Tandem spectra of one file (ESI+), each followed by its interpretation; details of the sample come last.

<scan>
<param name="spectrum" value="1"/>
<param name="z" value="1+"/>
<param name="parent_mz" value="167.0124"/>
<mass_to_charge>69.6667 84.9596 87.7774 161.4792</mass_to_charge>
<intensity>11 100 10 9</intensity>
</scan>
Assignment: Likely inorganic or metal-containing ion. A better scan would help confirm this. Retention 17.2 min. Collision energy 50.

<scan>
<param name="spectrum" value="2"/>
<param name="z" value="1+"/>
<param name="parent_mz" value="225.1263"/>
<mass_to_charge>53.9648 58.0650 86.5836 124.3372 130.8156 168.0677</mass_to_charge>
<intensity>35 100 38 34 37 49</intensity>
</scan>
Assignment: Best ion formula, uncertain: C8H21N2O3S+. Retention 17.2 min. Collision energy 50.

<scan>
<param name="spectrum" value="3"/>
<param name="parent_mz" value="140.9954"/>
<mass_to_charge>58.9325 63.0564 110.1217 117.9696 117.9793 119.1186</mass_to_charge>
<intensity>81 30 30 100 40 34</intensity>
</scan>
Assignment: Likely inorganic or metal-containing ion. The spectrum may be mixed. Retention 17.2 min. Collision energy 50.

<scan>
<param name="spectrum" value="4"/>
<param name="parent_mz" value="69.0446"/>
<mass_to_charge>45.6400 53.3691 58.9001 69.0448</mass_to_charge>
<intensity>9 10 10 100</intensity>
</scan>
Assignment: Ion formula C3H5N2+; adduct and structure open. May be an in-source fragment. Retention 17.2 min. Collision energy 50.

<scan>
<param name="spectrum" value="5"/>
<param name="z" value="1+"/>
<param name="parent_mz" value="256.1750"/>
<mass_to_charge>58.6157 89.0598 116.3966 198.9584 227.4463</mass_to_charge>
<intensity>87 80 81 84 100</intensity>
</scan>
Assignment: Ion formula C10H26NO6+; adduct and structure open. This ion alone may not settle the call. Much of the strong signal is not assigned to this ion. Retention 17.2 min. Collision energy 50.

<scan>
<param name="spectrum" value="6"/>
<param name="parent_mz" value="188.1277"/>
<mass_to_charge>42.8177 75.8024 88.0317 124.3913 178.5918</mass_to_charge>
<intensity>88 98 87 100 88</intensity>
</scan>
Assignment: Best ion formula, uncertain: C9H18NO3+. A better scan would help confirm this. Much of the strong signal is not assigned to this ion. The spectrum may be mixed. Retention 17.2 min. Collision energy 50.

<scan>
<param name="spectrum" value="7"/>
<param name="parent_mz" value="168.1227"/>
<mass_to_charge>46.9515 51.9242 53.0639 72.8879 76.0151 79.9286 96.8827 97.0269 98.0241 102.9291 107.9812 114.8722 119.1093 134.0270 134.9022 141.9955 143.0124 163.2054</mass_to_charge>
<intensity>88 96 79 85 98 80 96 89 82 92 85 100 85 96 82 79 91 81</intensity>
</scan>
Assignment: Ion formula C6H18NO4+; adduct and structure open. This ion alone may not settle the call. Much of the strong signal is not assigned to this ion. The spectrum may be mixed. Retention 17.2 min. Collision energy 50.

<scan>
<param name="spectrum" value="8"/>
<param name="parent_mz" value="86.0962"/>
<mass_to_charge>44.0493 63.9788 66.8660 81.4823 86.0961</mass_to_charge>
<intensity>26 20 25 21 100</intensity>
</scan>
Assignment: Best ion formula, uncertain: C5H12N+. A better scan would help confirm this. Retention 17.2 min. Collision energy 50.

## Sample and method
MS platform: Thermo Orbitrap Exploris 240
This injection: run type: blank
Dataset: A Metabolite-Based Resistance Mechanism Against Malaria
